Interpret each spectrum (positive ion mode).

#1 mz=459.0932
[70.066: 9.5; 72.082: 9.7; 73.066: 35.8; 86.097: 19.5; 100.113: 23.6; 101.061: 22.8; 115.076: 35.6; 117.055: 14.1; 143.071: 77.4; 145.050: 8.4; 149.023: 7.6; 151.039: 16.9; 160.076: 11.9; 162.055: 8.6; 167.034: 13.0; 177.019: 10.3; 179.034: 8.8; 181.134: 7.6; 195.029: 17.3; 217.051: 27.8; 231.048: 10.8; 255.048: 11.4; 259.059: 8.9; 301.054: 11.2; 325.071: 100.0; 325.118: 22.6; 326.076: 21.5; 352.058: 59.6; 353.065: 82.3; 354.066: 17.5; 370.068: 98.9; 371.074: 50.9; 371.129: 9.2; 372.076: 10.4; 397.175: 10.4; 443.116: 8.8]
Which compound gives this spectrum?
Fragments with one fitting formula: 117.055 C5H9O3+, 115.076 C6H11O2+, 101.061 C5H9O2+, 100.113 C6H14N+, 86.097 C5H12N+, 72.082 C4H10N+. Observed at 240 s.

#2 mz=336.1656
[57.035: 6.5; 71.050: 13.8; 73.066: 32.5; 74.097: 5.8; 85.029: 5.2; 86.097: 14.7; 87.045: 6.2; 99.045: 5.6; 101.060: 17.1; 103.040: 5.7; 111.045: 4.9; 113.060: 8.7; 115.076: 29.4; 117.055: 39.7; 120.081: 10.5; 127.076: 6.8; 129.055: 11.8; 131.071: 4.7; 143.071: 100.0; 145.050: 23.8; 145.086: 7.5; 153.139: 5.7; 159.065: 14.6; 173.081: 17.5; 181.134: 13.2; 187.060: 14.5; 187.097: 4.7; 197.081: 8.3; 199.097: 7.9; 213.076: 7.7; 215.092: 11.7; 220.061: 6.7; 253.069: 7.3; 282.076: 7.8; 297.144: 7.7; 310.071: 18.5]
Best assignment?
Fragments with one fitting formula: 153.139 C9H17N2+, 129.055 C6H9O3+, 127.076 C7H11O2+, 120.081 C8H10N+, 117.055 C5H9O3+, 115.076 C6H11O2+, 113.060 C6H9O2+, 103.040 C4H7O3+, 101.060 C5H9O2+, 99.045 C5H7O2+, 87.045 C4H7O2+, 86.097 C5H12N+, 85.029 C4H5O2+, 74.097 C4H12N+. Observed at 246 s.

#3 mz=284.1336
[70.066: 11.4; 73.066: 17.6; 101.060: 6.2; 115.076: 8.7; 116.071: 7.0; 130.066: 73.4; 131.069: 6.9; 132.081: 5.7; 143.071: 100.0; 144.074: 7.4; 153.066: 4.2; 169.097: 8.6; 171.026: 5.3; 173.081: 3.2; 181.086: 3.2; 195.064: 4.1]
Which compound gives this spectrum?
Ranked ion formulas (unconfirmed): C10H22NO8+ (56% of fragment height). Assuming C10H22NO8+: main product ions: 115.076 C6H11O2+, 101.060 C5H9O2+, 73.066 C4H9O+. Observed at 240 s.

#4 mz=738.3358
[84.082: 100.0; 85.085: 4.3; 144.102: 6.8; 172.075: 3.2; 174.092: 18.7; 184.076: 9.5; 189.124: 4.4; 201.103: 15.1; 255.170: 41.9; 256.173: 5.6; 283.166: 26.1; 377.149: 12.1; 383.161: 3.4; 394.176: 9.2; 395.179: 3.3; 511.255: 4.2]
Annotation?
Fragments with one fitting formula: 144.102 C7H14NO2+, 84.082 C5H10N+. Observed at 242 s.

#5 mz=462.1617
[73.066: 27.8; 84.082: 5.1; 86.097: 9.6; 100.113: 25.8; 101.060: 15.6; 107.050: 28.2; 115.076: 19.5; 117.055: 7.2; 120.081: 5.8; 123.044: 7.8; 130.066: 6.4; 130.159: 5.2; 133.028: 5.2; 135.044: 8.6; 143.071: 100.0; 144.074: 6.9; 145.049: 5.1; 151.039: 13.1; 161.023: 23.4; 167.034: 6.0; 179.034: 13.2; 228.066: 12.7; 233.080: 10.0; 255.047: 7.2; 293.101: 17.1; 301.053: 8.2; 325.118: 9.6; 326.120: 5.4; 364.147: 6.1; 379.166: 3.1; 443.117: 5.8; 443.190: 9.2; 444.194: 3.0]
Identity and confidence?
Fragments with one fitting formula: 130.159 C8H20N+, 130.066 C9H8N+, 123.044 C7H7O2+, 120.081 C8H10N+, 117.055 C5H9O3+, 115.076 C6H11O2+, 107.050 C7H7O+, 101.060 C5H9O2+, 100.113 C6H14N+, 86.097 C5H12N+, 84.082 C5H10N+. Observed at 245 s.

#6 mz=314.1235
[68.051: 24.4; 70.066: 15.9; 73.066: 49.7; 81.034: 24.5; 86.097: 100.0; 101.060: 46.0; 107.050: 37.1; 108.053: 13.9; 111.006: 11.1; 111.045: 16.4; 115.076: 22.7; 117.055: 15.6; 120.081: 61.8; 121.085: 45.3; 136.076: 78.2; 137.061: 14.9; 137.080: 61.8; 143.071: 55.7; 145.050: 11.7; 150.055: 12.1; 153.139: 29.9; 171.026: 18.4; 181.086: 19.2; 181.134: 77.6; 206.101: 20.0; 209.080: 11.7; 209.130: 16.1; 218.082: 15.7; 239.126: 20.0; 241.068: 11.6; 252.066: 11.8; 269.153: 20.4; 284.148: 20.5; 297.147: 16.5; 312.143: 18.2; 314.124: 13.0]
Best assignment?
Tentative composition C14H20NO7+. Confidence 0.60. Observed at 241 s.
Peak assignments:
68.051 C4H6N+
70.066 C4H8N+
73.066 C4H9O+
81.034 C5H5O+
86.097 C5H12N+
101.060 C5H9O2+
107.050 C7H7O+
111.045 C6H7O2+
115.076 C6H11O2+
117.055 C5H9O3+
120.081 C8H10N+
136.076 C8H10NO+
137.061 C8H9O2+
145.050 C6H9O4+
150.055 C8H8NO2+
181.086 C10H13O3+
218.082 C12H12NO3+ (loss of C2H8O4)
314.124 C14H20NO7+ precursor

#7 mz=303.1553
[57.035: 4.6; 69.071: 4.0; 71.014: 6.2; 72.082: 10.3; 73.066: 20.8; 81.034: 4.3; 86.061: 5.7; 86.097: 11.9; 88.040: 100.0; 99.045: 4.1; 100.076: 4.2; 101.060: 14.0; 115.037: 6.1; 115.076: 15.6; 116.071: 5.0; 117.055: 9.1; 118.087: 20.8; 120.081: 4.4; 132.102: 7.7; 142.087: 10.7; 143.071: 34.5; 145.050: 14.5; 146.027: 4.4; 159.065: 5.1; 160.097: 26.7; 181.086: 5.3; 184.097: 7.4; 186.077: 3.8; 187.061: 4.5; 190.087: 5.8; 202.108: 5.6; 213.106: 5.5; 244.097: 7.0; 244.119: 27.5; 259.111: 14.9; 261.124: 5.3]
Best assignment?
Ranked ion formulas (unconfirmed): C13H23N2O6+ (76% of fragment height). Fragments with one fitting formula: 142.087 C7H12NO2+, 132.102 C6H14NO2+, 118.087 C5H12NO2+, 117.055 C5H9O3+, 115.076 C6H11O2+, 101.060 C5H9O2+, 88.040 C3H6NO2+, 86.097 C5H12N+, 86.061 C4H8NO+. Observed at 241 s.

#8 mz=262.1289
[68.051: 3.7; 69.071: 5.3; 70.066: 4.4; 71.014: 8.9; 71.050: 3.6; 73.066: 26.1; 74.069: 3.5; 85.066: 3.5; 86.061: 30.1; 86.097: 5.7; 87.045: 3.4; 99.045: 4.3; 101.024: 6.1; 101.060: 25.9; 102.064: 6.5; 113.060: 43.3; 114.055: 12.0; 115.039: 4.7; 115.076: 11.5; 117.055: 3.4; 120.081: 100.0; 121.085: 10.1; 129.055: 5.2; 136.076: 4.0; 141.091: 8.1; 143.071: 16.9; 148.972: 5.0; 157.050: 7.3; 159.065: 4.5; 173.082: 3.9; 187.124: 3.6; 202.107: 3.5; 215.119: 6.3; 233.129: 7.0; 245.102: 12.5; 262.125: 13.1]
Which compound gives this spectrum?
Ranked ion formulas (unconfirmed): C11H20NO6+ (72% of fragment height). Assuming C11H20NO6+: fragments: 245.102 C11H17O6+, 159.065 C7H11O4+, 157.050 C7H9O4+, 141.091 C8H13O2+, 136.076 C8H10NO+, 129.055 C6H9O3+, 120.081 C8H10N+, 115.076 C6H11O2+, 115.039 C5H7O3+, 114.055 C5H8NO2+, 113.060 C6H9O2+, 101.060 C5H9O2+, 101.024 C4H5O3+, 99.045 C5H7O2+, 86.097 C5H12N+, 86.061 C4H8NO+, 73.066 C4H9O+, 71.014 C3H3O2+, 70.066 C4H8N+, 69.071 C5H9+. Observed at 239 s.

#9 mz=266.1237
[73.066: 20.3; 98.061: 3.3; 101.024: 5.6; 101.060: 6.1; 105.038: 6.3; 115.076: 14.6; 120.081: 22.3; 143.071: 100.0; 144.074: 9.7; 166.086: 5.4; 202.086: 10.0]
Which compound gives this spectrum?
Ranked ion formulas (unconfirmed): C10H20NO7+ (57% of fragment height). Assuming C10H20NO7+: main product ions: 166.086 C9H12NO2+, 115.076 C6H11O2+, 101.060 C5H9O2+, 101.024 C4H5O3+, 73.066 C4H9O+. Observed at 244 s.

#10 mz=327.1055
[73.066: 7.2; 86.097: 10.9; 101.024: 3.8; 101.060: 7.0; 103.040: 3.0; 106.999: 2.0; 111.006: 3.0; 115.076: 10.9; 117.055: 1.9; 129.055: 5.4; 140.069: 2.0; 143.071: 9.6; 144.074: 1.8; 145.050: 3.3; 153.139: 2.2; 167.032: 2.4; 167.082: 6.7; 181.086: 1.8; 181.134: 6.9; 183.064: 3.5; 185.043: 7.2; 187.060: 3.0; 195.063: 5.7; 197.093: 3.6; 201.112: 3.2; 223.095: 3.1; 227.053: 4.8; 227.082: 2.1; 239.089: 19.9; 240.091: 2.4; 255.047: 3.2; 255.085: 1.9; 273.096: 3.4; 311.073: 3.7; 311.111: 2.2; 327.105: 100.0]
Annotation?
Fragments with one fitting formula: 145.050 C6H9O4+, 129.055 C6H9O3+, 117.055 C5H9O3+, 115.076 C6H11O2+, 103.040 C4H7O3+, 101.060 C5H9O2+, 101.024 C4H5O3+, 86.097 C5H12N+. Observed at 245 s.

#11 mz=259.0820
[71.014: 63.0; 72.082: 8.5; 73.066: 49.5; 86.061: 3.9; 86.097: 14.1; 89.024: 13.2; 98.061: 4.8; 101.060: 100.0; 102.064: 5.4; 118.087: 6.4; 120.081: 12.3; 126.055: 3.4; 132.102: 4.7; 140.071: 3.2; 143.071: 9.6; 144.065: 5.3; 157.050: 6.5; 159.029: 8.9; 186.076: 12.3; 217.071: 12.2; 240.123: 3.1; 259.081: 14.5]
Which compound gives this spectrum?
Fragments with one fitting formula: 120.081 C8H10N+, 101.060 C5H9O2+, 89.024 C3H5O3+. Observed at 239 s.

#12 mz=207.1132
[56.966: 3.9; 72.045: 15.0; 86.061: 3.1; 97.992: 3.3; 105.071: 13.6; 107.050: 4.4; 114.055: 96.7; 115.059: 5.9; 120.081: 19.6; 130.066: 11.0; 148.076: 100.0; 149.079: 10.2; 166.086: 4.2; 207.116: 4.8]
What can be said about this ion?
[M+H]+ of C11H14N2O2; best candidate, uncertain: N-Acetylkynuramine, CC(=O)NCCC(=O)c1ccccc1N. Confidence 0.64. Observed at 240 s.
Peak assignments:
72.045 C3H6NO+
105.071 C8H9+
107.050 C7H7O+
114.055 C5H8NO2+ (loss of C6H7N)
120.081 C8H10N+ (loss of C3H5NO2)
130.066 C9H8N+ (loss of C2H7NO2)
148.076 C9H10NO+ (loss of C2H5NO)
166.086 C9H12NO2+ (loss of C2H3N)
Candidates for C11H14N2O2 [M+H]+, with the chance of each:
N-Acetylkynuramine, CC(=O)NCCC(=O)c1ccccc1N, p=0.64
none of these, p=0.36

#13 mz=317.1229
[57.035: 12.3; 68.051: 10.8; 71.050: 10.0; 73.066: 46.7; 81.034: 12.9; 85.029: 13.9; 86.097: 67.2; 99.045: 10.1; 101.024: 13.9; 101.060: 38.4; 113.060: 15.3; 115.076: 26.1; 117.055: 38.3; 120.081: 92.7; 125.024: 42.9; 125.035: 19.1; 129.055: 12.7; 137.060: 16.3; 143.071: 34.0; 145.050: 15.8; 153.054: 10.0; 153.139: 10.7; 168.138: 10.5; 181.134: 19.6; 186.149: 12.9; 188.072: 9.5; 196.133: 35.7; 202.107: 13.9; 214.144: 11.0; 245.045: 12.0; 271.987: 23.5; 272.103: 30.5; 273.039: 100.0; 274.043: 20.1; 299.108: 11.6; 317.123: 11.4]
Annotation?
Neutral losses: CH3NO to 272.103, C6H12O6 to 137.060. Fragments with one fitting formula: 153.139 C9H17N2+, 129.055 C6H9O3+, 125.035 C5H5N2O2+, 125.024 C6H5O3+, 120.081 C8H10N+, 117.055 C5H9O3+, 115.076 C6H11O2+, 113.060 C6H9O2+, 101.060 C5H9O2+, 101.024 C4H5O3+, 99.045 C5H7O2+, 86.097 C5H12N+, 85.029 C4H5O2+, 81.034 C5H5O+, 71.050 C4H7O+. Observed at 242 s.

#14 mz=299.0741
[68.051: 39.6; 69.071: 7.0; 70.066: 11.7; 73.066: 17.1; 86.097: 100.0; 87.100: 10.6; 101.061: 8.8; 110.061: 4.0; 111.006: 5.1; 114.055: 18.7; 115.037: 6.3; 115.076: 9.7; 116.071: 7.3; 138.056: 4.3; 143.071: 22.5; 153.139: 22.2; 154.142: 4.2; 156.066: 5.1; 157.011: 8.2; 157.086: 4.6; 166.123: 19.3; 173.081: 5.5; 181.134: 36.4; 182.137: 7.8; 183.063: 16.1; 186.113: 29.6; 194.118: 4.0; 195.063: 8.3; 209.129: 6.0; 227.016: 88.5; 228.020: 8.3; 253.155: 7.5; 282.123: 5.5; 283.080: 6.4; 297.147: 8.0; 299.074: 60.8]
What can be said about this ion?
Fragments with one fitting formula: 116.071 C5H10NO2+, 115.076 C6H11O2+, 114.055 C5H8NO2+, 101.061 C5H9O2+, 86.097 C5H12N+. Observed at 243 s.

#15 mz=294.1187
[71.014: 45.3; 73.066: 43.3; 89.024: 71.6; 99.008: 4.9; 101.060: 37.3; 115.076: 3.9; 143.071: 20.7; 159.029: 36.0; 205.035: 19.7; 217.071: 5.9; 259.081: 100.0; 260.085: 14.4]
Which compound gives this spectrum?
Fragments with one fitting formula: 101.060 C5H9O2+, 89.024 C3H5O3+. Observed at 243 s.

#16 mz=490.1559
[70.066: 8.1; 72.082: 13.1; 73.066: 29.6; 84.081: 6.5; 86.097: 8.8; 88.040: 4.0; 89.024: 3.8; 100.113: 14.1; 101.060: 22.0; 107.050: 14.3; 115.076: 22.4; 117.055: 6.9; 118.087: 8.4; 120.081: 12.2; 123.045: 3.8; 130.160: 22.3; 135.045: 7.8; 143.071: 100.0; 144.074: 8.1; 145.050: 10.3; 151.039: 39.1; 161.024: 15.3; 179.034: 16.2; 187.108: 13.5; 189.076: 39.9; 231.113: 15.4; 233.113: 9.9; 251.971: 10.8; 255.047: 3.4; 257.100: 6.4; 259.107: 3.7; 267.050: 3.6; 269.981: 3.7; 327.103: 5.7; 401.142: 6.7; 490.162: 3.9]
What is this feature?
Fragments with one fitting formula: 130.160 C8H20N+, 120.081 C8H10N+, 118.087 C5H12NO2+, 117.055 C5H9O3+, 115.076 C6H11O2+, 107.050 C7H7O+, 101.060 C5H9O2+, 100.113 C6H14N+, 86.097 C5H12N+, 84.081 C5H10N+, 70.066 C4H8N+. Observed at 245 s.

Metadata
Organism: Fusarium fujikuroi
MS platform: Q Exactive
Treatment: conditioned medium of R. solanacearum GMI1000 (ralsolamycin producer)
Medium: high-nitrogen ICI medium (60 mM NH4NO3)
Material: culture extract
Study: Fusarium
Keywords: Co-Culture 10% ICI 100% ICI
